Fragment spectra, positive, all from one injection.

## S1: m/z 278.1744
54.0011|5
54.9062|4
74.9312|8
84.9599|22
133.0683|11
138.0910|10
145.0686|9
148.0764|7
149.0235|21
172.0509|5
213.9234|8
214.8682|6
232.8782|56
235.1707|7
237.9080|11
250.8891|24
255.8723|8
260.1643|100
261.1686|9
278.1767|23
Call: Ion formula probably C16H24NO3+. RT = 83 s

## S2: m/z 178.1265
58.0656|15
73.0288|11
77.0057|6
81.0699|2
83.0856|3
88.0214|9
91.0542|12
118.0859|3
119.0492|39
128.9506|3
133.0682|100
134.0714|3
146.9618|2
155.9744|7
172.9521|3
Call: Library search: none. No formula scored well. Losses from the precursor: C2H7N to 133.0682. Fragments with one fitting formula: 58.0656 C3H8N+. RT = 91 s

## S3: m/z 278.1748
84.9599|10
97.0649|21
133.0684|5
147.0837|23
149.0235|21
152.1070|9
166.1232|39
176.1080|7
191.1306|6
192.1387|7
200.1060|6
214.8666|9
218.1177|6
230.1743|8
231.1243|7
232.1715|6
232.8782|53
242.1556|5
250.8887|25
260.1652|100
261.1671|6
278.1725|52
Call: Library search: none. No formula scored well. Losses from the precursor: H2O to 260.1652. Fragments with one fitting formula: 166.1232 C10H16NO+, 152.1070 C9H14NO+, 97.0649 C6H9O+. RT = 109 s

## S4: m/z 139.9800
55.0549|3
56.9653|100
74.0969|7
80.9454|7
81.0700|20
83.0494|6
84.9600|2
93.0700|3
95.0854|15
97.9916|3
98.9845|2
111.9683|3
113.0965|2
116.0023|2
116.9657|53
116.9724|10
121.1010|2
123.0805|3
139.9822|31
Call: Reads as inorganic or metal-containing ion. (p = 0.80). RT = 122 s

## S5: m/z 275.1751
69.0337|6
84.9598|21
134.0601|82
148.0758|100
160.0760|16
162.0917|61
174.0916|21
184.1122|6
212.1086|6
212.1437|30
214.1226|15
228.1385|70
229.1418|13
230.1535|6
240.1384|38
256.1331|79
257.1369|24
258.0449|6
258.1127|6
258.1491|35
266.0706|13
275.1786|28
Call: Ion formula probably C16H23N2O2+. (p = 0.57). RT = 145 s.
Peaks:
- m/z 275.1786 C16H23N2O2+ precursor
- m/z 258.1491 C16H20NO2+ (NH3 lost)
- m/z 240.1384 C16H18NO+ (H2O + NH3 lost)
- m/z 230.1535 C15H20NO+ (CH3NO lost)
- m/z 228.1385 C15H18NO+ (CH5NO lost)
- m/z 214.1226 C14H16NO+ (C2H7NO lost)
- m/z 212.1437 C15H18N+ (CH5NO2 lost)
- m/z 184.1122 C13H14N+ (C3H9NO2 lost)
- m/z 174.0916 C11H12NO+ (C5H11NO lost)
- m/z 162.0917 C10H12NO+ (C6H11NO lost)
- m/z 160.0760 C10H10NO+ (C6H13NO lost)
- m/z 148.0758 C9H10NO+ (C7H13NO lost)
- m/z 134.0601 C8H8NO+ (C8H15NO lost)
- m/z 69.0337 C4H5O+
Structure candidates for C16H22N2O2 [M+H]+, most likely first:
- 0.17 OCC1CC2Cc3nc(O)ccc3C3(C1)NCCCC23
- 0.09 CC1CC2Cc3nc(O)ccc3C3(C1)NCCC(O)C23
- 0.74 something else

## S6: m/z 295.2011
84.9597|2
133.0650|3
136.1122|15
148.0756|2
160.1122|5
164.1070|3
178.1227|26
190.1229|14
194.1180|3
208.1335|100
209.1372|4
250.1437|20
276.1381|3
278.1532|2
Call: Ion formula probably C16H27N2O3+. (p = 0.68). RT = 148 s.
Peaks:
- m/z 250.1437 C14H20NO3+ (C2H7N lost)
- m/z 208.1335 C12H18NO2+ (C4H9NO lost)
- m/z 190.1229 C12H16NO+ (C4H11NO2 lost)
- m/z 178.1227 C11H16NO+ (C5H11NO2 lost)
- m/z 160.1122 C11H14N+ (C5H13NO3 lost)
- m/z 136.1122 C9H14N+ (C7H13NO3 lost)

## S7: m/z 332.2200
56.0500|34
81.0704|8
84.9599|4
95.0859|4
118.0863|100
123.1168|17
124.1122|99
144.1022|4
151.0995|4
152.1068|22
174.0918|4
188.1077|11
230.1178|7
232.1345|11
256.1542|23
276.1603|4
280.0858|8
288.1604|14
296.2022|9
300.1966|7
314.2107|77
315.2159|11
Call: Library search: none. Ranked ion formulas (unconfirmed): C18H31NNaO3+ 0.14. Losses from the precursor: H2O to 314.2107. Fragments with one fitting formula: 124.1122 C8H14N+, 123.1168 C9H15+, 118.0863 C5H12NO2+, 81.0704 C6H9+, 56.0500 C3H6N+. RT = 162 s

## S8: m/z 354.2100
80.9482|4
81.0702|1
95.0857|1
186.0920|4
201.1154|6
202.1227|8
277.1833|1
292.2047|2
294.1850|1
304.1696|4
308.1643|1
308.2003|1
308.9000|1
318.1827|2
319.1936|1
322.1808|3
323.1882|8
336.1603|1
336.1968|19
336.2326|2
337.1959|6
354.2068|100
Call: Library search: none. No formula scored well. Fragments with one fitting formula: 95.0857 C7H11+, 81.0702 C6H9+. RT = 164 s

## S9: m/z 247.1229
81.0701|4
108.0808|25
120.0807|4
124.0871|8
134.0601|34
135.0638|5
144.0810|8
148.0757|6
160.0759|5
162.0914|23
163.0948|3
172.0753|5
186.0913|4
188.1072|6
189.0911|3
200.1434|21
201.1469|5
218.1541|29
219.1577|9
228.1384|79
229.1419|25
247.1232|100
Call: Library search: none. No formula scored well. Fragments with one fitting formula: 124.0871 C6H10N3+, 108.0808 C7H10N+, 81.0701 C6H9+. RT = 166 s

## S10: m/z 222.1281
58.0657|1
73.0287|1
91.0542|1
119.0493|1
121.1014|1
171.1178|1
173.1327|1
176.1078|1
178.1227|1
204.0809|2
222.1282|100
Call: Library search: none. No formula scored well. Fragments with one fitting formula: 171.1178 C13H15+, 91.0542 C7H7+, 73.0287 C3H5O2+, 58.0657 C3H8N+. Commonly read as 91.0542 (benzyl or tropylium), though other structures fit. RT = 175 s

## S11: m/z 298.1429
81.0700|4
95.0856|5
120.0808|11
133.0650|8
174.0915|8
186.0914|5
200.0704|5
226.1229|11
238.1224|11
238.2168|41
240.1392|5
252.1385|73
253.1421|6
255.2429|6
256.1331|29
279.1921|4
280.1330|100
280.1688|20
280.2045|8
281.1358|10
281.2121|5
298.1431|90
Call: Ion formula C16H21NNaO3+; adduct and structure open. Another ion of the same compound would help confirm this. RT = 179 s

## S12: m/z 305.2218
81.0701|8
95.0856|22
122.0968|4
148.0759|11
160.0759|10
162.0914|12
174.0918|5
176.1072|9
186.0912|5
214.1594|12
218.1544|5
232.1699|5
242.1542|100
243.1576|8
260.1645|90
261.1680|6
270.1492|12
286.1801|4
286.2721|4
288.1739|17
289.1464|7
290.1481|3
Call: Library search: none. Ranked ion formulas (unconfirmed): C18H29N2O2+ 0.21. Losses from the precursor: C2H7N to 260.1645, C3H9NO2 to 214.1594. Fragments with one fitting formula: 95.0856 C7H11+, 81.0701 C6H9+. RT = 180 s

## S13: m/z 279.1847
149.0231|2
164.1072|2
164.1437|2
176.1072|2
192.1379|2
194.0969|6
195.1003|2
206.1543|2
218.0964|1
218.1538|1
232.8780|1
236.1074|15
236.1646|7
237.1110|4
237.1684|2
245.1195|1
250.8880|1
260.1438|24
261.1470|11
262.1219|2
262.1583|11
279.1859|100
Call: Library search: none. No formula scored well. Losses from the precursor: NH3 to 262.1583. Fragments with one fitting formula: 164.1437 C11H18N+. RT = 184 s

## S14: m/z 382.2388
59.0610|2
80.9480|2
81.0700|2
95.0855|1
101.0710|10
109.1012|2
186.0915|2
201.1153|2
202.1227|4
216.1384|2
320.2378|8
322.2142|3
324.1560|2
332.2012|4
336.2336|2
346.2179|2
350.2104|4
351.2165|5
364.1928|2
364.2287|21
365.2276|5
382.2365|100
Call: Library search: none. No formula scored well. Losses from the precursor: H2O to 364.2287. Fragments with one fitting formula: 109.1012 C8H13+, 101.0710 C4H9N2O+, 95.0855 C7H11+, 81.0700 C6H9+, 59.0610 C2H7N2+. RT = 188 s

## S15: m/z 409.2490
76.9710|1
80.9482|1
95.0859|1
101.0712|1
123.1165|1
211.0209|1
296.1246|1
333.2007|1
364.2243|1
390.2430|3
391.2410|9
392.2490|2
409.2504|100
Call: Ion formula C25H33N2O3+; adduct and structure open. Another ion of the same compound would help confirm this. RT = 193 s

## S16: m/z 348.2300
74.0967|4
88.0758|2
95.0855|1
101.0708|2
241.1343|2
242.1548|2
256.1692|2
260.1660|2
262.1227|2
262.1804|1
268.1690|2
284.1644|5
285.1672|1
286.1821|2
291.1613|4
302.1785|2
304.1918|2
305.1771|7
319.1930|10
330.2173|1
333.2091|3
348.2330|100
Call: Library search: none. No formula scored well. Fragments with one fitting formula: 101.0708 C4H9N2O+, 95.0855 C7H11+, 88.0758 C4H10NO+, 74.0967 C4H12N+. RT = 197 s

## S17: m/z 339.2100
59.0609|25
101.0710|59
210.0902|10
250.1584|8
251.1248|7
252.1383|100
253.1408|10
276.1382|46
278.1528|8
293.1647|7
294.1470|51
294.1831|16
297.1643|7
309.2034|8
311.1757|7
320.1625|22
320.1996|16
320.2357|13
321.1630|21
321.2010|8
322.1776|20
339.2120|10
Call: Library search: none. No formula scored well. Fragments with one fitting formula: 101.0710 C4H9N2O+, 59.0609 C2H7N2+. RT = 200 s

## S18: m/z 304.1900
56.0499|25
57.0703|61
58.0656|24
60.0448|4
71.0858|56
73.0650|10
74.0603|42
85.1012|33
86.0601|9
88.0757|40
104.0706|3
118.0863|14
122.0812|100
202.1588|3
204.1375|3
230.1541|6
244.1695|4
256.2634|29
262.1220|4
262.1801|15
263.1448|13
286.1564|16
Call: Ion formula probably C18H26NO3+. (p = 0.79). RT = 214 s.
Peaks:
- m/z 286.1564 C18H22O3+•
- m/z 262.1801 C16H24NO2+ (C2H2O lost)
- m/z 244.1695 C16H22NO+ (C2H4O2 lost)
- m/z 230.1541 C15H20NO+ (C3H6O2 lost)
- m/z 122.0812 C4H12NO3+ (C14H14 lost)
- m/z 118.0863 C5H12NO2+ (C13H14O lost)
- m/z 88.0757 C4H10NO+
- m/z 86.0601 C4H8NO+
- m/z 85.1012 C6H13+
- m/z 74.0603 C3H8NO+
- m/z 73.0650 C4H9O+
- m/z 71.0858 C5H11+
- m/z 60.0448 C2H6NO+
- m/z 58.0656 C3H8N+
- m/z 57.0703 C4H9+
- m/z 56.0499 C3H6N+

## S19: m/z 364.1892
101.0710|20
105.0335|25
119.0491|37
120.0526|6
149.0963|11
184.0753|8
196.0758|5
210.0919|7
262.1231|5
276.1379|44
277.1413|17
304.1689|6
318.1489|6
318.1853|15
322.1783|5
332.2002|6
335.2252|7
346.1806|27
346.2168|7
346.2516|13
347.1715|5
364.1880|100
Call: Ion formula probably C21H27NNaO3+. Another ion of the same compound would help confirm this. (p = 0.76). RT = 216 s.
Peaks:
- m/z 364.1880 C21H27NNaO3+ precursor
- m/z 322.1783 C19H25NNaO2+ (C2H2O lost)
- m/z 276.1379 C19H18NO+ (C2H9NaO2 lost)
- m/z 262.1231 C18H16NO+ (C3H11NaO2 lost)
- m/z 210.0919 C14H12NO+ (C7H15NaO2 lost)
- m/z 196.0758 C13H10NO+ (C8H17NaO2 lost)
- m/z 184.0753 C12H10NO+ (C9H17NaO2 lost)
- m/z 149.0963 C10H13O+
- m/z 119.0491 C8H7O+
- m/z 105.0335 C7H5O+

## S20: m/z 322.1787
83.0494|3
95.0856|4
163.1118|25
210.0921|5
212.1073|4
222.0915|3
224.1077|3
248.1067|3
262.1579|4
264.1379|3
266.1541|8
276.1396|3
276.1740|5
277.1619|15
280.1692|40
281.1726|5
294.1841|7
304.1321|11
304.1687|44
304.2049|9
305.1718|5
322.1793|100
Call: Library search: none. Ranked ion formulas (unconfirmed): C21H24NO2+ 0.78; C13H28N3O4S+ 0.10. Top candidate: [M+H]+ of C21H23NO2. Assuming C21H24NO2+: peaks explained: 304.1687 C21H22NO+, 294.1841 C20H24NO+, 280.1692 C19H22NO+, 276.1740 C20H22N+, 276.1396 C19H18NO+, 266.1541 C18H20NO+, 264.1379 C18H18NO+, 248.1067 C17H14NO+, 224.1077 C15H14NO+, 222.0915 C15H12NO+, 212.1073 C14H14NO+, 210.0921 C14H12NO+, 163.1118 C11H15O+, 95.0856 C7H11+, 83.0494 C5H7O+. Losses from the precursor: H2O to 304.1687, CO to 294.1841, C2H2O to 280.1692, CH2O2 to 276.1740. RT = 220 s

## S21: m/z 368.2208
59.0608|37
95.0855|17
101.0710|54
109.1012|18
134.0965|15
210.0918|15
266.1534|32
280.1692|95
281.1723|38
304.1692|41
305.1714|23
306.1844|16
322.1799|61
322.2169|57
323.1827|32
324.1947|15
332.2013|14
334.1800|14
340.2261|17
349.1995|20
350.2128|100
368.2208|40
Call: Ion formula probably C21H31NNaO3+. Another ion of the same compound would help confirm this. RT = 224 s

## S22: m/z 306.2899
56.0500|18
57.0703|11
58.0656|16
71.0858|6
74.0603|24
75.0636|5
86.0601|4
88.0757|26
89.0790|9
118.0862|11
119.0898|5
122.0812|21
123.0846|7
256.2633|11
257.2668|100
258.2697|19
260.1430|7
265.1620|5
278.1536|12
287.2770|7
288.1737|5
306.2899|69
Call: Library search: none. No formula scored well. Fragments with one fitting formula: 88.0757 C4H10NO+, 74.0603 C3H8NO+, 71.0858 C5H11+, 58.0656 C3H8N+, 57.0703 C4H9+, 56.0500 C3H6N+. RT = 224 s

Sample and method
Source given for the study: environmental samples
Instrument: Q Exactive
Preparation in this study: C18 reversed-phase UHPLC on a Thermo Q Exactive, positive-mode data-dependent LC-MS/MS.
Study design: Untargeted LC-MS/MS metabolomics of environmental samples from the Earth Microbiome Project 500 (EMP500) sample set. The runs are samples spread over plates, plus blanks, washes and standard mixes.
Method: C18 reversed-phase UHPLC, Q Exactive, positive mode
Project: EMP 500 Metabolomics
